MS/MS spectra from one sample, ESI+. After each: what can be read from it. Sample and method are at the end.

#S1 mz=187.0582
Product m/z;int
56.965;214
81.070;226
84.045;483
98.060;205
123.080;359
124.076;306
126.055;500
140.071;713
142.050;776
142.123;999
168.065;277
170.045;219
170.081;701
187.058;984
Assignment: By mass alone: 142.050 C6H8NO3+, 84.045 C4H6NO+. Possible markers: 84.045 (glutamate or glutamine fragment). No confident formula. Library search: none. Elutes at 25 s.

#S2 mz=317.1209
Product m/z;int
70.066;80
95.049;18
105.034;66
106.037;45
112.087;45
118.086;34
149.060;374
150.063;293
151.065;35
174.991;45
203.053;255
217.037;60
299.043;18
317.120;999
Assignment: By mass alone: 118.086 C5H12NO2+, 70.066 C4H8N+. Possible markers: 70.066 (proline immonium). No confident formula. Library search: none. Elutes at 25 s.

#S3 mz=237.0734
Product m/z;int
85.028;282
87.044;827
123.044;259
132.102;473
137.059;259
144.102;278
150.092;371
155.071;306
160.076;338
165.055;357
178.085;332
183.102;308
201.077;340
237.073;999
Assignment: By mass alone: 87.044 C4H7O2+, 85.028 C4H5O2+. No confident formula. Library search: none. Elutes at 25 s.

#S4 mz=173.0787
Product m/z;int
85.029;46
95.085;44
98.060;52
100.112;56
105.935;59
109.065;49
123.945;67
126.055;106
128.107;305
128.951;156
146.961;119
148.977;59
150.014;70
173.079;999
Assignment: Ion formula probably C6H14NaO4+. This scan alone may not settle the call. Elutes at 26 s.

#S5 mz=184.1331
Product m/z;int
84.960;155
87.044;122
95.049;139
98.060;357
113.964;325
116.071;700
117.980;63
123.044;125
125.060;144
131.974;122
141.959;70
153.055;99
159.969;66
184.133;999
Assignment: Ion C10H18NO2+, likely [M+H]+ of C10H17NO2; structure open. Elutes at 26 s.
Peak formulas, by exact mass: 87.044: C4H7O2+ loss of C6H11N | 95.049: C6H7O+ loss of C4H11NO | 98.060: C5H8NO+ loss of C5H10O | 116.071: C5H10NO2+ loss of C5H8 | 125.060: C7H9O2+ loss of C3H9N | 184.133: C10H18NO2+ precursor

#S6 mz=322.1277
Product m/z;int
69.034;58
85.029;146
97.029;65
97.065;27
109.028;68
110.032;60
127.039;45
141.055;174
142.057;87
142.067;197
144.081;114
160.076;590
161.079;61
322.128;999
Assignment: Ion C16H20NO6+, likely [M+H]+ of C16H19NO6; structure open. Elutes at 26 s.
Peak formulas, by exact mass: 69.034: C4H5O+ | 85.029: C4H5O2+ | 97.029: C5H5O2+ | 97.065: C6H9O+ | 109.028: C6H5O2+ | 127.039: C6H7O3+ | 141.055: C7H9O3+ | 144.081: C10H10N+ | 160.076: C10H10NO+ | 322.128: C16H20NO6+ precursor

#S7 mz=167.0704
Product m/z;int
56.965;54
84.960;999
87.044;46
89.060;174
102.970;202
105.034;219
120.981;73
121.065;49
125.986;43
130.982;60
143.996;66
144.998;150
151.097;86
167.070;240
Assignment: Ion C9H11O3+, likely [M+H]+ of C9H10O3; structure open. Much of the strong signal is not assigned to this ion. Elutes at 27 s.

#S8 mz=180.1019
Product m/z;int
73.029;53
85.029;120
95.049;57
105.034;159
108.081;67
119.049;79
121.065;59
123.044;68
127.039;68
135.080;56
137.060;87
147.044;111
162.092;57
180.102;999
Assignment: Losses from the precursor: H2O to 162.092, CH3NO to 135.080. Candidate ion formulas, none certain: C10H14NO2+ (72% of fragment height). The first would be C10H13NO2 as [M+H]+. If C10H14NO2+: fragment formulas: 162.092 C10H12NO+, 137.060 C8H9O2+, 135.080 C9H11O+, 123.044 C7H7O2+, 121.065 C8H9O+, 119.049 C8H7O+, 108.081 C7H10N+, 105.034 C7H5O+, 95.049 C6H7O+, 85.029 C4H5O2+, 73.029 C3H5O2+. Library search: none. Elutes at 27 s.

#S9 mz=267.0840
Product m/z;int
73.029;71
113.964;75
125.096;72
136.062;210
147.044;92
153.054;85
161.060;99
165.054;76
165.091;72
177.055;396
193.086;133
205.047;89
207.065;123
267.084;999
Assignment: By mass alone: 73.029 C3H5O2+. No confident formula. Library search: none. Elutes at 27 s.

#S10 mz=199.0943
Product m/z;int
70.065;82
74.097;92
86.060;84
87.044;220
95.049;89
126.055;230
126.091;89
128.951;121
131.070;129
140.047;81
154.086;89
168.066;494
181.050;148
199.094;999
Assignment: By mass alone: 87.044 C4H7O2+, 70.065 C4H8N+. Possible markers: 70.065 (proline immonium). No confident formula. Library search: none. Elutes at 28 s.

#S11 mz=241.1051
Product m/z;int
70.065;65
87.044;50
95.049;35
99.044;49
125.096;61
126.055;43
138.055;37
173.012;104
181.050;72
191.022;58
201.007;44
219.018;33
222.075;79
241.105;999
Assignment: By mass alone: 87.044 C4H7O2+, 70.065 C4H8N+. Possible markers: 70.065 (proline immonium). No confident formula. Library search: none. Elutes at 28 s.

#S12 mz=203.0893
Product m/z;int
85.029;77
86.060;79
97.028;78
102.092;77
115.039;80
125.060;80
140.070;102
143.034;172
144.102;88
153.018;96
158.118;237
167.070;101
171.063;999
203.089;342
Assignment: Ion C7H16NaO5+, likely [M+Na]+ of C7H16O5; structure open. This scan alone may not settle the call. Elutes at 28 s.
Peak formulas, by exact mass: 85.029: C4H5O2+ | 97.028: C5H5O2+ | 115.039: C5H7O3+ loss of C2H9NaO2 | 125.060: C7H9O2+ loss of H7NaO3 | 171.063: C6H12NaO4+ loss of CH4O | 203.089: C7H16NaO5+ precursor
Ranked candidates for C7H16O5 [M+Na]+: COC(CC(O)C(O)CO)OC (in silico), p=7% | COC(OC)C(O)C(O)C(C)O (in silico), p=4% | not listed, p=89%

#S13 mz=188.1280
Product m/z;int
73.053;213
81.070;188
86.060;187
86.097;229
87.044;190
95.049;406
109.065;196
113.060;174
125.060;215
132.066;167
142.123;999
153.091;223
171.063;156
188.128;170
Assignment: Ion C9H18NO3+, likely [M+H]+ of C9H17NO3; structure open. Likely class: Carboxylic acids and derivatives. Elutes at 28 s.
Peak formulas, by exact mass: 81.070: C6H9+ | 86.060: C4H8NO+ | 86.097: C5H12N+ | 87.044: C4H7O2+ | 95.049: C6H7O+ loss of C3H11NO2 | 109.065: C7H9O+ loss of C2H9NO2 | 113.060: C6H9O2+ loss of C3H9NO | 125.060: C7H9O2+ loss of C2H9NO | 132.066: C5H10NO3+ loss of C4H8 | 142.123: C8H16NO+ loss of CH2O2 | 153.091: C9H13O2+ loss of H2O + NH3 | 188.128: C9H18NO3+ precursor

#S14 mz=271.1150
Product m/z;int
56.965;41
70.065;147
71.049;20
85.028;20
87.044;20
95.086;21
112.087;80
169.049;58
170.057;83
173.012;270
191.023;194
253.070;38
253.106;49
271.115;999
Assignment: Losses from the precursor: H2O to 253.106. By mass alone: 95.086 C7H11+, 87.044 C4H7O2+, 85.028 C4H5O2+, 70.065 C4H8N+. Possible markers: 70.065 (proline immonium). No confident formula. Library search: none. Elutes at 29 s.

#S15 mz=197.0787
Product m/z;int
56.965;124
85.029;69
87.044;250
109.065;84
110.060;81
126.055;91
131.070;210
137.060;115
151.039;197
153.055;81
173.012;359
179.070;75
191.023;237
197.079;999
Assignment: By mass alone: 87.044 C4H7O2+, 85.029 C4H5O2+. No confident formula. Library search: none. Elutes at 29 s.

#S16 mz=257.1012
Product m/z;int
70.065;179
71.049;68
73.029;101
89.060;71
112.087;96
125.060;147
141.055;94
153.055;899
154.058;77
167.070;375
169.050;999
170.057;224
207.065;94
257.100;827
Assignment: Losses from the precursor: C5H8O4 to 125.060. By mass alone: 89.060 C4H9O2+, 73.029 C3H5O2+, 70.065 C4H8N+. Possible markers: 70.065 (proline immonium). No confident formula. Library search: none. Elutes at 29 s.

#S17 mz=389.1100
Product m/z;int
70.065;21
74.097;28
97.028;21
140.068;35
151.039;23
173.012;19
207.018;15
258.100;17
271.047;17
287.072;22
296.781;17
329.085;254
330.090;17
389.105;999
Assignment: By mass alone: 74.097 C4H12N+, 70.065 C4H8N+. No confident formula. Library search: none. Elutes at 30 s.

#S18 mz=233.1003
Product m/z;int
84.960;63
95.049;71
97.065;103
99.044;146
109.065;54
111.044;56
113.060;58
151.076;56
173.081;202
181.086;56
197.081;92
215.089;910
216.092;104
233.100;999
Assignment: Ion formula probably C8H18NaO6+. Elutes at 30 s.
Peak formulas, by exact mass: 95.049: C6H7O+ | 97.065: C6H9O+ | 99.044: C5H7O2+ | 109.065: C7H9O+ | 111.044: C6H7O2+ | 113.060: C6H9O2+ | 173.081: C8H13O4+ loss of H5NaO2 | 215.089: C8H16NaO5+ loss of H2O | 233.100: C8H18NaO6+ precursor

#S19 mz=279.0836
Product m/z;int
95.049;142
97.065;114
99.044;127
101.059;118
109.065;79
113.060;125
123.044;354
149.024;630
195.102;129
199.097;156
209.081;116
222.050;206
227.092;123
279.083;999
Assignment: Ion formula probably C12H16NaO6+. Elutes at 31 s.
Peak formulas, by exact mass: 95.049: C6H7O+ | 97.065: C6H9O+ | 99.044: C5H7O2+ | 101.059: C5H9O2+ | 109.065: C7H9O+ | 113.060: C6H9O2+ | 123.044: C7H7O2+ | 149.024: C8H5O3+ | 195.102: C11H15O3+ loss of CHNaO3 | 199.097: C10H15O4+ loss of C2HNaO2 | 209.081: C11H13O4+ loss of CH3NaO2 | 222.050: C9H11NaO5+• | 227.092: C11H15O5+ loss of CHNaO | 279.083: C12H16NaO6+ precursor
Ranked candidates for C12H16O6 [M+Na]+: phenylglucoside, OCC1OC(Oc2ccccc2)C(O)C(O)C1O, p=25% | 2-(hydroxymethyl)-5-(4-methoxyphenoxy)oxolane-3,4-diol, COc1ccc(OC2OC(CO)C(O)C2O)cc1, p=6% | 2-(hydroxymethyl)-5-(2-methoxyphenoxy)oxolane-3,4-diol, COc1ccccc1OC1OC(CO)C(O)C1O, p=4% | not listed, p=65%

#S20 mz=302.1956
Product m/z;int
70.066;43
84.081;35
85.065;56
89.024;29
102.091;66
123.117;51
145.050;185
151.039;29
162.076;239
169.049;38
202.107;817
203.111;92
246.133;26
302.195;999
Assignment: [M+H]+ of C15H27NO5, probably CC1(C)CC(O)CC(C)(C)N1CCOC(=O)CCC(=O)O. Elutes at 31 s.
Peak formulas, by exact mass: 70.066: C4H8N+ | 84.081: C5H10N+ tetrahydropyridinium (piperidine type) | 85.065: C5H9O+ | 102.091: C5H12NO+ | 123.117: C9H15+ | 145.050: C6H9O4+ | 162.076: C6H12NO4+ | 202.107: C9H16NO4+ | 302.195: C15H28NO5+ precursor
Ranked candidates for C15H27NO5 [M+H]+: CC1(C)CC(O)CC(C)(C)N1CCOC(=O)CCC(=O)O, p=72% | not listed, p=28%

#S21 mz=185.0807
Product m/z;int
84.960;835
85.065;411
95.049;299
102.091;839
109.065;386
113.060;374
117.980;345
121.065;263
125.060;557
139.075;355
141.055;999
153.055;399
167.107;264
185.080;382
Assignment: Ion C9H13O4+, likely [M+H]+ of C9H12O4; structure open. Elutes at 32 s.
Peak formulas, by exact mass: 85.065: C5H9O+ | 95.049: C6H7O+ loss of C3H6O3 | 109.065: C7H9O+ loss of C2H4O3 | 113.060: C6H9O2+ loss of C3H4O2 | 121.065: C8H9O+ loss of CH2O2 + H2O | 125.060: C7H9O2+ loss of C2H4O2 | 139.075: C8H11O2+ loss of CH2O2 | 141.055: C7H9O3+ loss of C2H4O | 153.055: C8H9O3+ loss of CH4O | 185.080: C9H13O4+ precursor

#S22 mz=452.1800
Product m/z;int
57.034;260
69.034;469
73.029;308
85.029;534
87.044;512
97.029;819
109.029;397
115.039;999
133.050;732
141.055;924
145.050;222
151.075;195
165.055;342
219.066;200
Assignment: Tentatively COc1cc(OC2OC(COC3OCC(O)(CO)C3O)C(O)C(O)C2O)ccc1O or a related isomer (C18H26O12, [M+NH4]+). Elutes at 32 s.
Peak formulas, by exact mass: 57.034: C3H5O+ | 69.034: C4H5O+ | 73.029: C3H5O2+ | 85.029: C4H5O2+ | 87.044: C4H7O2+ | 97.029: C5H5O2+ | 109.029: C6H5O2+ | 115.039: C5H7O3+ | 133.050: C5H9O4+ | 141.055: C7H9O3+ | 145.050: C6H9O4+ | 151.075: C9H11O2+ | 165.055: C9H9O3+ | 219.066: C12H11O4+
Ranked candidates for C18H26O12 [M+NH4]+: COc1cc(OC2OC(COC3OCC(O)(CO)C3O)C(O)C(O)C2O)ccc1O, p=32% | COc1cc(OC2OC(CO)C(O)C(O)C2OC2OCC(O)(CO)C2O)ccc1O, p=5% | not listed, p=63%

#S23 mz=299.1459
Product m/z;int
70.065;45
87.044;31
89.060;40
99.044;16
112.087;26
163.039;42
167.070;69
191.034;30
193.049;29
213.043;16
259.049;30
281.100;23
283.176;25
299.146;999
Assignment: By mass alone: 89.060 C4H9O2+, 87.044 C4H7O2+, 70.065 C4H8N+. Possible markers: 89.060 (polyethylene glycol unit), 70.065 (proline immonium). No confident formula. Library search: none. Elutes at 32 s.

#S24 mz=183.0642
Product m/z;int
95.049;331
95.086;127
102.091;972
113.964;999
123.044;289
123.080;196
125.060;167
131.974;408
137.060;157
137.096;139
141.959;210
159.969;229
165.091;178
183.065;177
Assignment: The ion is C9H11O4+. Much of the strong signal is not assigned to this ion. Elutes at 33 s.

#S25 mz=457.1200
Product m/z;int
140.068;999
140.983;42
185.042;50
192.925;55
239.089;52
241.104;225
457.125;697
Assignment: Candidate ion formulas, none certain: C17H21N4O11+ (90% of fragment height). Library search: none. Elutes at 33 s.

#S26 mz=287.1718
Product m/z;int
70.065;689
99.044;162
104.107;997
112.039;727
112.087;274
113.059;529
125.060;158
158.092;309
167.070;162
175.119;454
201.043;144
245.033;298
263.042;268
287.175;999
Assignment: Ion C12H23N4O4+, likely [M+H]+ of C12H22N4O4; structure open. Likely class: Carboxylic acids and derivatives. This scan alone may not settle the call. Elutes at 33 s.
Peak formulas, by exact mass: 70.065: C4H8N+ | 99.044: C5H7O2+ | 104.107: C5H14NO+ | 112.039: C5H6NO2+ | 112.087: C5H10N3+ | 113.059: C6H9O2+ | 125.060: C7H9O2+ | 158.092: C6H12N3O2+ | 167.070: C9H11O3+ | 175.119: C6H15N4O2+
Ranked candidates for C12H22N4O4 [M+H]+: CC(=O)CCCC(=O)NC(CCCNC(=N)N)C(=O)O (in silico), p=11% | not listed, p=89%

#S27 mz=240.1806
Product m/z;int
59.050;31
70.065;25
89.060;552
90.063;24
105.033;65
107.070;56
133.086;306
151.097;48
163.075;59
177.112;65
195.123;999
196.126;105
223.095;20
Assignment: [M+NH4]+ of C10H22O5, probably 3,6,9,12-Tetraoxatetradecan-1-ol, CCOCCOCCOCCOCCO. Likely class: Organooxygen compounds. Elutes at 33 s.
Peak formulas, by exact mass: 89.060: C4H9O2+ | 107.070: C4H11O3+ | 151.097: C6H15O4+ loss of C4H11NO | 177.112: C8H17O4+ loss of C2H9NO | 195.123: C8H19O5+ loss of C2H7N
Ranked candidates for C10H22O5 [M+NH4]+: 3,6,9,12-Tetraoxatetradecan-1-ol, CCOCCOCCOCCOCCO, p=73% | not listed, p=27%

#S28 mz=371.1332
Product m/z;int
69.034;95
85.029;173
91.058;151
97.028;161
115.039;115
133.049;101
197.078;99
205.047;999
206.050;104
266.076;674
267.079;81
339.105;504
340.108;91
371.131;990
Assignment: Ion formula probably C17H23O9+. This spectrum alone may not be enough to confirm it. Elutes at 34 s.

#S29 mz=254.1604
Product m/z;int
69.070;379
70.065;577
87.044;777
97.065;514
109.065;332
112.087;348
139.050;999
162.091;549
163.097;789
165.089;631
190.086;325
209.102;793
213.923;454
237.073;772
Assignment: Ion formula probably C10H24NO6+. This scan alone may not settle the call. Elutes at 34 s.
Peak formulas, by exact mass: 69.070: C5H9+ | 87.044: C4H7O2+ | 97.065: C6H9O+ | 109.065: C7H9O+ | 163.097: C7H15O4+ loss of C3H9NO2 | 209.102: C8H17O6+ loss of C2H7N

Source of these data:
Organism: Homo sapiens
MS platform: Q Exactive
Time: day 5
Method: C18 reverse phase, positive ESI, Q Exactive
Material: arm skin swab
Extract: ethanol-water (9:1)
Tags: SEED, untargeted metabolomics, fecal
